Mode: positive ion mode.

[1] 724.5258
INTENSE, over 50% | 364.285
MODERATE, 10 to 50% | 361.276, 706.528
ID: Tentative composition C41H75NO7P+. A better scan would help confirm this. Estimated probability 0.74. Retention time: 20.2 min.
Fragment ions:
  m/z 364.285 C22H38NO3+
  m/z 361.276 C26H35N+•

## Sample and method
Species: Homo sapiens
Mass spectrometer: LTQ Velos ETD
Clinical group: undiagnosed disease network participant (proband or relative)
Material: blood plasma
Method: LC-MS/MS lipidomics positive mode
Study: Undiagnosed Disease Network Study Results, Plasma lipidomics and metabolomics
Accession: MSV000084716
